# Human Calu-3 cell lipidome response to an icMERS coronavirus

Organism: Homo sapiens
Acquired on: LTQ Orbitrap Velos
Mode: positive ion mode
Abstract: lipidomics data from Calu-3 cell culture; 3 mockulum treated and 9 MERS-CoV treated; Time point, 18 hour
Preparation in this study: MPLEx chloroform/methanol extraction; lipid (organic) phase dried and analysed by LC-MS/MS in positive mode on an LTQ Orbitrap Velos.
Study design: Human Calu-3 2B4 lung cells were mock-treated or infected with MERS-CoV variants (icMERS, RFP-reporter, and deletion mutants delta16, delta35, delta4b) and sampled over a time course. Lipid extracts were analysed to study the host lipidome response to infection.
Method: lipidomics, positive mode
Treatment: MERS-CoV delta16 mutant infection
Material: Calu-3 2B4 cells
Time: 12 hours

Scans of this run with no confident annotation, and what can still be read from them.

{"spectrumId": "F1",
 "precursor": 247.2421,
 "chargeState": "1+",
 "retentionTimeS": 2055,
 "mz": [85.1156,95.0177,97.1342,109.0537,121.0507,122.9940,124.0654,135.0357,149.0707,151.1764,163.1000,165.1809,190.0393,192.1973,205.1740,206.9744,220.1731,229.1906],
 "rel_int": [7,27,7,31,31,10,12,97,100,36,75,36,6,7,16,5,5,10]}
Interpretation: Composition C18H31+; not identified further. A better scan would help confirm this. Much of the strong signal is not assigned to this ion.

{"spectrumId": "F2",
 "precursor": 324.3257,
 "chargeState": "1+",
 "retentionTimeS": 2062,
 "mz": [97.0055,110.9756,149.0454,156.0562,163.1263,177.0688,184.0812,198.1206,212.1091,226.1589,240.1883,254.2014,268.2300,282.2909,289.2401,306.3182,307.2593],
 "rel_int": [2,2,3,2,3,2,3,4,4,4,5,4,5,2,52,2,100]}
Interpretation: Composition C21H42NO+; not identified further. A better scan would help confirm this. Much of the strong signal is not assigned to this ion.

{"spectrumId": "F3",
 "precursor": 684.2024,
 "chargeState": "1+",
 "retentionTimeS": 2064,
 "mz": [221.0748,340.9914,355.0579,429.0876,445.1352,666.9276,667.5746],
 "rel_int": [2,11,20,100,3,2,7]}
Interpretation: Reads as siloxane background ion. A better scan would help confirm this.

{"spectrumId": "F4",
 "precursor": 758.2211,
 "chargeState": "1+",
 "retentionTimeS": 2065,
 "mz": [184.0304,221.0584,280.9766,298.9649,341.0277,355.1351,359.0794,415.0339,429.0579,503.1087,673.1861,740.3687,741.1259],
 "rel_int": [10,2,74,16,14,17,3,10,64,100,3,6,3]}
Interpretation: Reads as siloxane background ion. A better scan would help confirm this.

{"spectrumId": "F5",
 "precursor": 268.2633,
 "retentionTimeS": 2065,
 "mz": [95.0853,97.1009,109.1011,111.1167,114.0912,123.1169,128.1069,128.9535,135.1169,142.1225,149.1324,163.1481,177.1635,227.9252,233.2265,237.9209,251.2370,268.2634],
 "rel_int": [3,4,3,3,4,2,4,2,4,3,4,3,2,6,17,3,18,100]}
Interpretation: A weak lead: FA 17:1 amide, C17H33NO, [M+H]+.
Fragment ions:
- m/z 268.2634 C17H34NO+ precursor
- m/z 251.2370 C17H31O+
- m/z 233.2265 C17H29+
- m/z 142.1225 C8H16NO+
- m/z 135.1169 C10H15+
- m/z 128.1069 C7H14NO+
- m/z 123.1169 C9H15+
- m/z 114.0912 C6H12NO+
- m/z 111.1167 C8H15+
- m/z 109.1011 C8H13+
- m/z 97.1009 C7H13+
- m/z 95.0853 C7H11+

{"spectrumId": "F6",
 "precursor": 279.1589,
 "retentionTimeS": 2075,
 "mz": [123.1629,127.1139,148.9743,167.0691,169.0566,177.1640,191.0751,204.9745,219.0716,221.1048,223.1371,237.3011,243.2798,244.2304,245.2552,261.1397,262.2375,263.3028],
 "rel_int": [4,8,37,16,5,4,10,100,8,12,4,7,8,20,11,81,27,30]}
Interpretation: Composition C16H23O4+; not identified further. A better scan would help confirm this. Much of the strong signal is not assigned to this ion.

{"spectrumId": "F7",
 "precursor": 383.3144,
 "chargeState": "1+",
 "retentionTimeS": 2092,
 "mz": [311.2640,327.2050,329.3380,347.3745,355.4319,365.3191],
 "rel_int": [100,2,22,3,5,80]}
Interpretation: Composition C23H43O4+; not identified further. A better scan would help confirm this. Much of the strong signal is not assigned to this ion.

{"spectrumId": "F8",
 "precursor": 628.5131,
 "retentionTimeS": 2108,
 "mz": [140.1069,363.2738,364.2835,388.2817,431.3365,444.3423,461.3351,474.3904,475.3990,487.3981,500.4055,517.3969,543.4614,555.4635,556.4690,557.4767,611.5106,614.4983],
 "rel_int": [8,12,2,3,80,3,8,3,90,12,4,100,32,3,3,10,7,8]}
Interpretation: Reads as inorganic or metal-containing ion. A better scan would help confirm this.
